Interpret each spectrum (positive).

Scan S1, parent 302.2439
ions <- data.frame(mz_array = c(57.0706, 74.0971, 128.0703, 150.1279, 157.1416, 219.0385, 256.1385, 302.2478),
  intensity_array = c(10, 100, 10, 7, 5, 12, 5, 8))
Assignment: Fragments with one fitting formula: 150.1279 C10H16N+, 74.0971 C4H12N+. Candidate ion formulas, none certain: C15H32N3O3+ 0.29. Elutes at 223 s.

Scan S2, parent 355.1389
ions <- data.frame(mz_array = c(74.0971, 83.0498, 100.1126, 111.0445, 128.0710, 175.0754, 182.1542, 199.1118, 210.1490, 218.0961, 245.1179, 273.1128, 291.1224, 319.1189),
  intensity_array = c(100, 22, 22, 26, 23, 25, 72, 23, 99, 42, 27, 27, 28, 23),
  label = c(NA, "C5H7O+", NA, "C6H7O2+", NA, "C11H11O2+", NA, "C14H15O+", NA, NA, "C15H17O3+", "C16H17O4+", NA, "C17H19O6+"))
Assignment: Ion formula C17H23O8+; adduct and structure open. Another ion of the same compound would help confirm this. Elutes at 223 s.

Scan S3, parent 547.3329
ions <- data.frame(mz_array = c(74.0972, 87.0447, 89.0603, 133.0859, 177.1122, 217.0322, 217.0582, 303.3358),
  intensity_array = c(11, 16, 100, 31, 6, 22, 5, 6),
  label = c(NA, "C4H7O2+", "C4H9O2+ (*CCOCCO)", "C6H13O3+ (*CCOCCOCCO)", "C8H17O4+ (*CCOCCOCCOCCO)", NA, NA, NA))
Assignment: [M+H]+ of C24H50O13, probably dodecaethylene glycol, OCCOCCOCCOCCOCCOCCOCCOCCOCCOCCOCCOCCO. Elutes at 225 s.
Chance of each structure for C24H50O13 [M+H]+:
- dodecaethylene glycol, OCCOCCOCCOCCOCCOCCOCCOCCOCCOCCOCCOCCO, p=0.81
- none of these, p=0.19

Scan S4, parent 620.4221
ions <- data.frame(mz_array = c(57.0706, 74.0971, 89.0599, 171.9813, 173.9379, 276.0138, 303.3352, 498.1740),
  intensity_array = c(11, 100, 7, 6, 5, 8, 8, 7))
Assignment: Fragments with one fitting formula: 89.0599 C4H9O2+, 74.0971 C4H12N+. Elutes at 225 s.

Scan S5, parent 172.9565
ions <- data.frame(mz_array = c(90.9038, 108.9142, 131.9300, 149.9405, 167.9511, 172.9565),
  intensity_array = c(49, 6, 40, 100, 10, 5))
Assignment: Reads as inorganic or metal-containing ion. Elutes at 225 s.

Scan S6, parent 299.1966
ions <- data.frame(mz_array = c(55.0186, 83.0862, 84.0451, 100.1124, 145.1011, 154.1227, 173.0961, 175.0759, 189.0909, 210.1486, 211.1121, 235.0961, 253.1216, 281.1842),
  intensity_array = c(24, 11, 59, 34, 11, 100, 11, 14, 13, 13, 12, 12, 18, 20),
  label = c("C3H3O+", "C6H11+", "C4H6NO+", "C6H14N+", "C11H13+", "C9H16NO+", "C12H13O+", NA, "C12H13O2+", "C12H20NO2+", NA, NA, NA, NA))
Assignment: C15H27N2O4+; most likely C15H26N2O4 as [M+H]+. No structure assigned. Elutes at 225 s.

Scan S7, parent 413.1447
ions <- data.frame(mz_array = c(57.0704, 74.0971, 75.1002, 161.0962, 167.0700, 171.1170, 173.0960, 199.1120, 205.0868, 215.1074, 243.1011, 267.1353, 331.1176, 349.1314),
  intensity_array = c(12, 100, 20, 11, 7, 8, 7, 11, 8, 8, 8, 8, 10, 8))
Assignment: Ion formula C19H25O10+; adduct and structure open. A better scan would help confirm this. Much of the strong signal is not assigned to this ion. Elutes at 226 s.

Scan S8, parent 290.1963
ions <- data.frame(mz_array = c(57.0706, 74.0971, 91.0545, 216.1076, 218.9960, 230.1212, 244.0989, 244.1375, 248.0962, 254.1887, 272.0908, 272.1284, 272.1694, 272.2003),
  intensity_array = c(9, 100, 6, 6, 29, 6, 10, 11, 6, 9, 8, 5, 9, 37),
  label = c("C4H9+", "C4H12N+", "C7H7+", NA, NA, NA, NA, NA, NA, NA, NA, NA, NA, NA))
Assignment: C14H28NO5+; most likely C14H27NO5 as [M+H]+. No structure assigned. A better scan would help confirm this. Elutes at 229 s.

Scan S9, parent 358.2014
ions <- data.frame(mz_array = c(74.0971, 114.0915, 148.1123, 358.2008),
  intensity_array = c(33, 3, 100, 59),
  label = c("C4H12N+", NA, "C10H14N+", "C21H28NO4+ (precursor)"))
Assignment: Ion formula probably C21H28NO4+. Elutes at 229 s.

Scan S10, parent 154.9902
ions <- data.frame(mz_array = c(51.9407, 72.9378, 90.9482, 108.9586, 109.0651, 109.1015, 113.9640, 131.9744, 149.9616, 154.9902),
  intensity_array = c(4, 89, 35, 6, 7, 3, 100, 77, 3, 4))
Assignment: Reads as inorganic or metal-containing ion. Elutes at 231 s.

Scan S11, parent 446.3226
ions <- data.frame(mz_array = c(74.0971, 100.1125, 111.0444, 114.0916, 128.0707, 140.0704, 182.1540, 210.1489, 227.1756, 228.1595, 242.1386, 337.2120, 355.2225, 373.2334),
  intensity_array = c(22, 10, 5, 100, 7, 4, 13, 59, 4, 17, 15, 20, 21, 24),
  label = c("C4H12N+", "C6H14N+", "C6H7O2+", "C6H12NO+", "C6H10NO2+", NA, "C11H20NO+", "C12H20NO2+", "C12H23N2O2+", "C12H22NO3+", "C12H20NO4+", NA, NA, "C18H33N2O6+"))
Assignment: [M+NH4]+ of C22H40N2O6; a weak lead is O=C(O)CCCCCC(=O)NCCCCCCCCNC(=O)CCCCCC(=O)O or something close to it. Likely class: Fatty Acyls. Elutes at 233 s.

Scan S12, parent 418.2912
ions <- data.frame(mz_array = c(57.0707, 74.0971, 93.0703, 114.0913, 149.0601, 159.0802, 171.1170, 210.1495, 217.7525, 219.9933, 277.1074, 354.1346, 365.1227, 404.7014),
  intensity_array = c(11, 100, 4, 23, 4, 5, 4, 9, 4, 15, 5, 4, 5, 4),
  label = c("C4H9+", "C4H12N+", "C7H9+", "C6H12NO+", NA, "C11H11O+", NA, "C12H20NO2+", NA, NA, NA, NA, NA, NA))
Assignment: Ion formula probably C20H40N3O6+. Another ion of the same compound would help confirm this. Elutes at 233 s.

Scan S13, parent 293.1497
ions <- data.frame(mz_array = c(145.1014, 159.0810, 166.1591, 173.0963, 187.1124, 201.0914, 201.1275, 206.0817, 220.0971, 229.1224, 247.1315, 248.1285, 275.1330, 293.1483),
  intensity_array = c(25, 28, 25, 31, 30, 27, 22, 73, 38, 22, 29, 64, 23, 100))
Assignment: Mass differences fit CH3NO to 248.1285. Candidate ion formulas, none certain: C15H21N2O4+ 0.57. If right, neutral C15H20N2O4, [M+H]+. Assuming C15H21N2O4+: fragment formulas: 248.1285 C14H18NO3+, 220.0971 C12H14NO3+, 206.0817 C11H12NO3+, 201.1275 C14H17O+, 201.0914 C13H13O2+, 187.1124 C13H15O+, 173.0963 C12H13O+, 159.0810 C11H11O+, 145.1014 C11H13+. Elutes at 235 s.

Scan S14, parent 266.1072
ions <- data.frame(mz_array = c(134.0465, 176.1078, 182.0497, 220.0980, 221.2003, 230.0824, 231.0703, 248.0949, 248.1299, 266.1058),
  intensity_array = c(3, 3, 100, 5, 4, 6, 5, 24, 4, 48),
  label = c(NA, NA, "C6H8N5S+ (*Nc1nc(SC)nc2nc[nH]c12)", NA, NA, NA, "C11H11N4S+", NA, NA, "C11H16N5OS+ (precursor)"))
Assignment: [M+H]+ of C11H15N5OS, probably CSc1nc(NCC=C(C)CO)c2[nH]cnc2n1. Elutes at 235 s.
Chance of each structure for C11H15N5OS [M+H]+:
- CSc1nc(NCC=C(C)CO)c2[nH]cnc2n1, p=0.77
- none of these, p=0.23

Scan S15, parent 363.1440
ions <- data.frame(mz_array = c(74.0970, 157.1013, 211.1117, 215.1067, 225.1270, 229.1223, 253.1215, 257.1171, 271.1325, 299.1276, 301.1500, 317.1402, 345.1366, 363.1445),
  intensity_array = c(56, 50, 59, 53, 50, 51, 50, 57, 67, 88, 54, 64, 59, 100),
  label = c(NA, "C12H13+", "C15H15O+", "C14H15O2+", NA, "C15H17O2+", NA, "C16H17O3+", NA, NA, NA, "C18H21O5+", NA, "C19H23O7+ (precursor)"))
Assignment: C19H23O7+; most likely C19H22O7 as [M+H]+. No structure assigned. Elutes at 236 s.
Chance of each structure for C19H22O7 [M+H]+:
- Nagilactone C, CC(C)c1oc(=O)cc2c1C(O)C1OC(=O)C3(C)C(O)C4OC4C2(C)C13, p=0.15
- CC(CO)C1OC(=O)C=C2C3(C)CC4OC4C4(C)C(=O)OC(C34)C3OC213, p=0.04
- none of these, p=0.81

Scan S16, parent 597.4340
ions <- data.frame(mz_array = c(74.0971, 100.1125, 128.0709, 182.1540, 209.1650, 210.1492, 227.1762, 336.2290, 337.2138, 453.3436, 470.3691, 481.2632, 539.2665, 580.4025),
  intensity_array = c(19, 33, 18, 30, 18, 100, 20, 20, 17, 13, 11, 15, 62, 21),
  label = c("C4H12N+", "C6H14N+", "C6H10NO2+", "C11H20NO+", "C12H21N2O+", "C12H20NO2+", "C12H23N2O2+", "C18H30N3O3+", "C18H29N2O4+", "C24H45N4O4+", NA, NA, NA, NA))
Assignment: C30H57N6O6+; most likely C30H56N6O6 as [M+H]+. No structure assigned. Elutes at 237 s.
Chance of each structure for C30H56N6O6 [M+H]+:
- NC(=O)CCCCC(=O)NCCCCCCNC(=O)CCCCC(=O)NCCCCCCNC(=O)CCCCC(N)=O (in silico), p=0.14
- none of these, p=0.86

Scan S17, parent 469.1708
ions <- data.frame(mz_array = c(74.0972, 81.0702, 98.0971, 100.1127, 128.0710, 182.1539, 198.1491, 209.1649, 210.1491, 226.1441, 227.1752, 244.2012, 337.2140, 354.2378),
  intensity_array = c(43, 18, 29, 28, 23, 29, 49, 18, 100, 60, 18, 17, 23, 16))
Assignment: Fragments with one fitting formula: 128.0710 C6H10NO2+, 100.1127 C6H14N+, 98.0971 C6H12N+, 81.0702 C6H9+. Elutes at 238 s.

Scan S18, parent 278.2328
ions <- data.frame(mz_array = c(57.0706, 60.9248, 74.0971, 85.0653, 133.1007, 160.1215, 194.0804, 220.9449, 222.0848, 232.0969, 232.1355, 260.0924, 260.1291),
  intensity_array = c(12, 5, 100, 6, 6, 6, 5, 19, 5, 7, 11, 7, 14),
  label = c("C4H9+", NA, "C4H12N+", "C5H9O+", "C10H13+", NA, NA, NA, NA, NA, NA, NA, NA))
Assignment: Ion formula probably C14H32NO4+. Elutes at 239 s.

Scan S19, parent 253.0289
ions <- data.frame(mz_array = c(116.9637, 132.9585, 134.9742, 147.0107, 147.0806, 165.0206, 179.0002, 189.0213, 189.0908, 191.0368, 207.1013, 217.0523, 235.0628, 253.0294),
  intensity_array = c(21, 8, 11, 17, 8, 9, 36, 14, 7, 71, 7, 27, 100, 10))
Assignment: Mass differences fit HCl to 217.0523. Elutes at 239 s.

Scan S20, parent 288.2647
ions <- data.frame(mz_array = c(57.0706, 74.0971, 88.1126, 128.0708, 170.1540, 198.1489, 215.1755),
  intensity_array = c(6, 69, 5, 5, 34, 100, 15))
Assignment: Candidate ion formulas, none certain: C15H34N3O2+ 0.59. If right, neutral C15H33N3O2, [M+H]+. Assuming C15H34N3O2+: fragments: 215.1755 C11H23N2O2+, 170.1540 C10H20NO+, 128.0708 C6H10NO2+, 88.1126 C5H14N+, 74.0971 C4H12N+, 57.0706 C4H9+. Elutes at 240 s.

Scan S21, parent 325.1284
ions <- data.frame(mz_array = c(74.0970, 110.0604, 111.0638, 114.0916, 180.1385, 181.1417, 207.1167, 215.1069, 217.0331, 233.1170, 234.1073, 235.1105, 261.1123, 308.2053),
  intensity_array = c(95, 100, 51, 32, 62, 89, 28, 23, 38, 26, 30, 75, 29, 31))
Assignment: C16H21O7+; most likely C16H20O7 as [M+H]+. No structure assigned. Much of the strong signal is not assigned to this ion. Elutes at 241 s.

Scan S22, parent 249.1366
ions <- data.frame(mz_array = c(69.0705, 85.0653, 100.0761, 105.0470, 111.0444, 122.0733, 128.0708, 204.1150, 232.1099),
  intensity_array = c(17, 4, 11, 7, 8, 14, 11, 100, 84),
  label = c("C5H9+", "C5H9O+", "C5H10NO+", "C5H10Cl+", "C6H7O2+", "C5H13ClN+", "C6H10NO2+", "C10H19ClNO+", "C11H19ClNO2+"))
Assignment: C11H22ClN2O2+; most likely C11H21ClN2O2 as [M+H]+. No structure assigned. Likely class: Fatty Acyls. Elutes at 242 s.
Chance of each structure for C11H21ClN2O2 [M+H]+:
- NC(=O)CCCCC(=O)NCCCCCCl (in silico), p=0.21
- none of these, p=0.79

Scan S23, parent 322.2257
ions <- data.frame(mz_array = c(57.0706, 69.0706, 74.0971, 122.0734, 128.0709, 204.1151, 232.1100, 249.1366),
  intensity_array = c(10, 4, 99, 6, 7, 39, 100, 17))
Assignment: Fragments with one fitting formula: 74.0971 C4H12N+. Candidate ion formulas, none certain: C15H33ClN3O2+ 0.12. Elutes at 242 s.

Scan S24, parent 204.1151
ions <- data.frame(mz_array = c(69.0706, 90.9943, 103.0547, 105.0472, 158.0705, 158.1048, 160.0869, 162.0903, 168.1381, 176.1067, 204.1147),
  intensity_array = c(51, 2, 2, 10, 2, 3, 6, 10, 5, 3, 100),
  label = c("C5H9+", NA, NA, "C5H10Cl+", NA, NA, NA, NA, "C10H18NO+", NA, "C10H19ClNO+ (precursor)"))
Assignment: Ion formula probably C10H19ClNO+. May be an in-source fragment. Elutes at 243 s.

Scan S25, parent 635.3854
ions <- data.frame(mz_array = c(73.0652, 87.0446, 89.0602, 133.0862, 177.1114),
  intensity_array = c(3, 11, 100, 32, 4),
  label = c(NA, "C4H7O2+", "C4H9O2+ (*CCOCCO)", "C6H13O3+ (*CCOCCOCCO)", NA))
Assignment: [M+H]+ of C28H58O15, probably HO-PEG14-OH, OCCOCCOCCOCCOCCOCCOCCOCCOCCOCCOCCOCCOCCOCCO. Elutes at 243 s.
Chance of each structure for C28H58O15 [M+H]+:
- HO-PEG14-OH, OCCOCCOCCOCCOCCOCCOCCOCCOCCOCCOCCOCCOCCOCCO, p=0.83
- none of these, p=0.17

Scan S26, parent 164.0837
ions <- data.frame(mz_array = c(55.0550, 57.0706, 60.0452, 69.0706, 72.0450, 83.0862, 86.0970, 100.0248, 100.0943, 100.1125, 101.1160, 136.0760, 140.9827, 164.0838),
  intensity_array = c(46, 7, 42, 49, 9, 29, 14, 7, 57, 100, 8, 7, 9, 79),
  label = c("C4H7+", "C4H9+", "C2H6NO+", "C5H9+", "C3H6NO+", "C6H11+", "C5H12N+", NA, NA, "C6H14N+", NA, NA, NA, "C7H15ClNO+ (precursor)"))
Assignment: C7H15ClNO+; most likely C7H14ClNO as [M+H]+. No structure assigned. Elutes at 244 s.
Chance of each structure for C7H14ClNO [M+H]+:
- N-(5-chloropentyl)acetamide, CC(=O)NCCCCCCl, p=0.47
- none of these, p=0.53

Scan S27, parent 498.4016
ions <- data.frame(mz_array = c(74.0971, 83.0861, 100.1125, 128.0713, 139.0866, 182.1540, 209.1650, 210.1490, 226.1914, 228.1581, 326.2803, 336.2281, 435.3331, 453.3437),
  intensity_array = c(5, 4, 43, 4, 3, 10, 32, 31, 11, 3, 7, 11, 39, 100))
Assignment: Mass differences fit C2H7N to 453.3437. Fragments with one fitting formula: 100.1125 C6H14N+. Elutes at 244 s.

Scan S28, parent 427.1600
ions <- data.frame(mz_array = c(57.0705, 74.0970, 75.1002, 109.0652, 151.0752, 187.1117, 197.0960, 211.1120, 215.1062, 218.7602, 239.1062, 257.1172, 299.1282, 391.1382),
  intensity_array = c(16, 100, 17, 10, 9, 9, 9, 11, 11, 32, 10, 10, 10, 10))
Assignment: Ion formula C20H27O10+; adduct and structure open. Another ion of the same compound would help confirm this. Much of the strong signal is not assigned to this ion. Elutes at 247 s.

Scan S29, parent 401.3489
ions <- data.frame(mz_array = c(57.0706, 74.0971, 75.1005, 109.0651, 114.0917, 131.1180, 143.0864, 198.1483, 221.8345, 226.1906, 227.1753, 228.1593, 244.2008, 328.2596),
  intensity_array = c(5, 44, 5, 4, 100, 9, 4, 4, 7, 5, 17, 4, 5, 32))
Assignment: Fragments with one fitting formula: 131.1180 C6H15N2O+, 114.0917 C6H12NO+, 74.0971 C4H12N+. Candidate ion formulas, none certain: C21H45N4O3+ 0.12. Elutes at 249 s.

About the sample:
Source given for the study: environmental samples
MS platform: Q Exactive
Preparation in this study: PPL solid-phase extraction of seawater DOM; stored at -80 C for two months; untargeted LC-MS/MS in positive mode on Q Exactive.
Method: LC-MS/MS positive mode, Q Exactive
Material: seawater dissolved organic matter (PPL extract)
Setting: shipboard incubation experiment
Dataset: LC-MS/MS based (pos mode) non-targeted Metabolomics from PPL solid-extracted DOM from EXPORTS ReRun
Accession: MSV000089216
